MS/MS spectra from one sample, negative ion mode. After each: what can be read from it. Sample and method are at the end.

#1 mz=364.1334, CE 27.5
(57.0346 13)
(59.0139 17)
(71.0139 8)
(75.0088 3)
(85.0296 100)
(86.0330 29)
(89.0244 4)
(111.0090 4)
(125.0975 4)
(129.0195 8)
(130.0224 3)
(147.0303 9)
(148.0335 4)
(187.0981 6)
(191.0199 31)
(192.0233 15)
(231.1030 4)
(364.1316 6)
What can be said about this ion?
Best ion formula, uncertain: C17H22N3O4S-. Estimated probability 0.69.
Assigned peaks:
  57.0346 C3H5O-
  59.0139 C2H3O2-
  71.0139 C3H3O2-
  85.0296 C4H5O2-
  111.0090 C5H3O3-
  129.0195 C5H5O4-
  187.0981 C9H15O4-
  364.1316 C17H22N3O4S- precursor

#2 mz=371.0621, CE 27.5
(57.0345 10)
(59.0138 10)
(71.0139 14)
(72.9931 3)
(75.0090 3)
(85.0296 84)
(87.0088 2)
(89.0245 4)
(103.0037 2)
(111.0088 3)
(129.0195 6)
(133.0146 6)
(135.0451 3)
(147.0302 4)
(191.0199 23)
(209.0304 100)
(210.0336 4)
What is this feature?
[M-H]- of C15H16O11; best candidate, uncertain: 2-O-caffeoylglucaric acid, O=C(C=Cc1ccc(O)c(O)c1)OC(C(=O)O)C(O)C(O)C(O)C(=O)O. Likely class: Organooxygen compounds. Estimated probability 0.66.
Ranked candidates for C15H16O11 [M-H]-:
  2-O-caffeoylglucaric acid, O=C(C=Cc1ccc(O)c(O)c1)OC(C(=O)O)C(O)C(O)C(O)C(=O)O: 0.66
  O=C(C=Cc1ccc(O)c(O)c1)OC(=O)C(O)C(O)C(O)C(O)C(=O)O: 0.07
  other: 0.27
Assigned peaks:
  57.0345 C3H5O-
  59.0138 C2H3O2-
  71.0139 C3H3O2-
  85.0296 C4H5O2-
  89.0245 C3H5O3-
  129.0195 C5H5O4-
  133.0146 C4H5O5-
  147.0302 C5H7O5-
  191.0199 C6H7O7-
  209.0304 C6H9O8-

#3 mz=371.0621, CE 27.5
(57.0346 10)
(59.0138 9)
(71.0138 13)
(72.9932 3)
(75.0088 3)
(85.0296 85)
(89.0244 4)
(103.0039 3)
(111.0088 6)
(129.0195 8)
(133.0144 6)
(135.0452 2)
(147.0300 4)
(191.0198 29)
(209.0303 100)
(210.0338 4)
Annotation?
[M-H]- of C15H16O11; best candidate, uncertain: 2-O-caffeoylglucaric acid, O=C(C=Cc1ccc(O)c(O)c1)OC(C(=O)O)C(O)C(O)C(O)C(=O)O. Likely class: Organooxygen compounds. Estimated probability 0.66.
Ranked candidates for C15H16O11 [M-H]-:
  2-O-caffeoylglucaric acid, O=C(C=Cc1ccc(O)c(O)c1)OC(C(=O)O)C(O)C(O)C(O)C(=O)O: 0.66
  O=C(C=Cc1ccc(O)c(O)c1)OC(=O)C(O)C(O)C(O)C(O)C(=O)O: 0.07
  other: 0.27
Assigned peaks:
  57.0346 C3H5O-
  59.0138 C2H3O2-
  71.0138 C3H3O2-
  85.0296 C4H5O2-
  89.0244 C3H5O3-
  111.0088 C5H3O3-
  129.0195 C5H5O4-
  133.0144 C4H5O5-
  147.0300 C5H7O5-
  191.0198 C6H7O7-
  209.0303 C6H9O8-

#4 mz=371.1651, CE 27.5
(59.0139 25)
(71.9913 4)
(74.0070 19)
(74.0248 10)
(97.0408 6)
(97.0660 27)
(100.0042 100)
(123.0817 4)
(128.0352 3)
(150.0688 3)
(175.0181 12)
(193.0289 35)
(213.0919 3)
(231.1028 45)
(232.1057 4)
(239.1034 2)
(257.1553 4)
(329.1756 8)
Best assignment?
By mass alone: 100.0042 C3H2NO3-, 97.0660 C6H9O-, 97.0408 C4H5N2O-, 74.0248 C2H4NO2-, 59.0139 C2H3O2-. Formula candidates: C17H27N2O5S- (score 0.37, explains 86%).

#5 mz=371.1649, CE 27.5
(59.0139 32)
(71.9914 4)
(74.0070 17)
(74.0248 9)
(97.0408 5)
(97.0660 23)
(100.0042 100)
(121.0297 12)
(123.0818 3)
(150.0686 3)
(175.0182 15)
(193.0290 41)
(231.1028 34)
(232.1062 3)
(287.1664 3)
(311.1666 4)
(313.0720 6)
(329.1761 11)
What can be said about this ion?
Formula candidates: C17H27N2O5S- (score 0.60, explains 86%). The first would be C17H28N2O5S as [M-H]-. If C17H27N2O5S-: peaks explained: 231.1028 C14H15O3-, 121.0297 C7H5O2-, 100.0042 C3H2NO3-, 97.0660 C6H9O-, 97.0408 C4H5N2O-, 74.0248 C2H4NO2-, 74.0070 C2H4NS-, 59.0139 C2H3O2-.

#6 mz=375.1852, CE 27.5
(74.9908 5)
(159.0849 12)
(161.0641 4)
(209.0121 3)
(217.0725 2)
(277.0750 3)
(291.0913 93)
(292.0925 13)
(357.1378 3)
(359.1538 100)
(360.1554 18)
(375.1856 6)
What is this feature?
Formula candidates: C18H31O6S- (score 0.09, explains 77%).

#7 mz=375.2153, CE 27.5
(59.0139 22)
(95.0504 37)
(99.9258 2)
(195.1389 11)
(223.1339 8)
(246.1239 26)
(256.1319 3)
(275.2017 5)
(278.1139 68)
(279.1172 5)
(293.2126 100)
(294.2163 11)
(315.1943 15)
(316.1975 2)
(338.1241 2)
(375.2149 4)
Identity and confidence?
Precursor loses C2H4O2 to 315.1943. By mass alone: 95.0504 C6H7O-, 59.0139 C2H3O2-.

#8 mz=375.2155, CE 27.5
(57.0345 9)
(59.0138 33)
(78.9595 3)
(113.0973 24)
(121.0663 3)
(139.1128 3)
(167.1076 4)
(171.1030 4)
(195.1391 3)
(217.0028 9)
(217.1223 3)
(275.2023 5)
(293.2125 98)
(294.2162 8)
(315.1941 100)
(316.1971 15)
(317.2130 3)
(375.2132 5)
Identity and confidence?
Precursor loses C2H4O2 to 315.1941. By mass alone: 113.0973 C7H13O-, 59.0138 C2H3O2-, 57.0345 C3H5O-.

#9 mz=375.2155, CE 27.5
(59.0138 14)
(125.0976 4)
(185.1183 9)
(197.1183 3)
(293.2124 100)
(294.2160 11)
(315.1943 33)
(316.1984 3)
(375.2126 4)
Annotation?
Precursor loses C2H4O2 to 315.1943. By mass alone: 59.0138 C2H3O2-.

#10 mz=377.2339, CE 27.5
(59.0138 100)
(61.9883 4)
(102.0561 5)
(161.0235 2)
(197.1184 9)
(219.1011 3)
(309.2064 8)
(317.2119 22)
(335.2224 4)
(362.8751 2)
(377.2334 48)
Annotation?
Best ion formula, uncertain: C22H33O5-. Estimated probability 0.88.
Assigned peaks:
  59.0138 C2H3O2-
  197.1184 C11H17O3-
  317.2119 C20H29O3- loss of C2H4O2
  377.2334 C22H33O5- precursor

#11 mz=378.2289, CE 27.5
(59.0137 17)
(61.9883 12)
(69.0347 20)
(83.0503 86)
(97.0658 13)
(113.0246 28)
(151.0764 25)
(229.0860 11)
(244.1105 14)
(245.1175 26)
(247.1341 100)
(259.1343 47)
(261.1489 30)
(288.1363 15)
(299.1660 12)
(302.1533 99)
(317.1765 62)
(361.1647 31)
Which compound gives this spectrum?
Best ion formula, uncertain: C21H32NO5-. Estimated probability 0.81.
Assigned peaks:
  59.0137 C2H3O2-
  69.0347 C4H5O-
  83.0503 C5H7O-
  97.0658 C6H9O-
  113.0246 C5H5O3-
  151.0764 C9H11O2-
  244.1105 C15H16O3-•
  247.1341 C15H19O3-
  259.1343 C16H19O3-
  288.1363 C17H20O4-•
  299.1660 C19H23O3- loss of C2H9NO2
  302.1533 C18H22O4-•
  317.1765 C19H25O4- loss of C2H7NO

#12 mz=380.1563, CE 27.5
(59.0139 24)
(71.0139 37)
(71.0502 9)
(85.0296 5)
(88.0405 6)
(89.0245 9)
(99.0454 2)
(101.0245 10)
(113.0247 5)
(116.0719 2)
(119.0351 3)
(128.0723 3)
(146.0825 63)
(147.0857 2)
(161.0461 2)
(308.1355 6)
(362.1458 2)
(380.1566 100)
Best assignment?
[M-H]- of C15H27NO10; probably CC(C)(COC1OC(CO)C(O)C(O)C1O)C(O)C(=O)NCCC(=O)O or a near isomer. Likely class: Fatty Acyls. Estimated probability 0.71.
Ranked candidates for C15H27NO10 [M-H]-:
  CC(C)(COC1OC(CO)C(O)C(O)C1O)C(O)C(=O)NCCC(=O)O: 0.71
  other: 0.29
Assigned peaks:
  59.0139 C2H3O2-
  71.0139 C3H3O2-
  71.0502 C4H7O-
  85.0296 C4H5O2-
  88.0405 C3H6NO2-
  89.0245 C3H5O3-
  101.0245 C4H5O3-
  113.0247 C5H5O3-
  119.0351 C4H7O4-
  128.0723 C6H10NO2-
  146.0825 C6H12NO3-
  308.1355 C12H22NO8- loss of C3H4O2
  380.1566 C15H26NO10- precursor

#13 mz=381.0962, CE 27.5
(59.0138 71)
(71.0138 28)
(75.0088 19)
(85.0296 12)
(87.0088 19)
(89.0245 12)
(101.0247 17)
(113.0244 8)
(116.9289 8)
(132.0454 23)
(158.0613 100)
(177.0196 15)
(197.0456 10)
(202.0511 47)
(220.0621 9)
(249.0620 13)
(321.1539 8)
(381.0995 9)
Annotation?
By mass alone: 113.0244 C5H5O3-, 101.0247 C4H5O3-, 89.0245 C3H5O3-, 87.0088 C3H3O3-, 85.0296 C4H5O2-, 75.0088 C2H3O3-, 71.0138 C3H3O2-, 59.0138 C2H3O2-. Formula candidates: C13H21N2O9S- (score 0.09, explains 93%).

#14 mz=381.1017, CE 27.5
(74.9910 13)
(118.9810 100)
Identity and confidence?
Formula candidates: C18H21O7S- (score 0.42, explains 81%).

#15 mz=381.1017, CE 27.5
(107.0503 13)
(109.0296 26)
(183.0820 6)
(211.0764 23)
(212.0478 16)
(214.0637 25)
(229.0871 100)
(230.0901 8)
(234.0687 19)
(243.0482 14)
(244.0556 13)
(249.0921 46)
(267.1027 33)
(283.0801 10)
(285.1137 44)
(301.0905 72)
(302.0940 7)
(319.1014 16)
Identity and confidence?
[M+HCOO]- of C17H20O5S; best candidate, uncertain: Naproxen etemesil, COc1ccc2cc(C(C)C(=O)OCCS(C)(=O)=O)ccc2c1. Estimated probability 0.61.
Ranked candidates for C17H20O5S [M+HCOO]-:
  Naproxen etemesil, COc1ccc2cc(C(C)C(=O)OCCS(C)(=O)=O)ccc2c1: 0.61
  other: 0.39
Assigned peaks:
  107.0503 C7H7O-
  109.0296 C6H5O2-
  183.0820 C13H11O-
  211.0764 C14H11O2-
  212.0478 C13H8O3-•
  214.0637 C13H10O3-•
  229.0871 C14H13O3-
  234.0687 C16H10O2-•
  243.0482 C14H11O2S-
  249.0921 C17H13O2-
  267.1027 C17H15O3-
  283.0801 C17H15O2S- loss of CH6O5
  285.1137 C17H17O4- loss of CH4O3S
  301.0905 C17H17O3S- loss of CH4O4
  319.1014 C17H19O4S- loss of CH2O3

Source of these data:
Study organism: Leonurus japonicus
MS platform: Q Exactive
Title: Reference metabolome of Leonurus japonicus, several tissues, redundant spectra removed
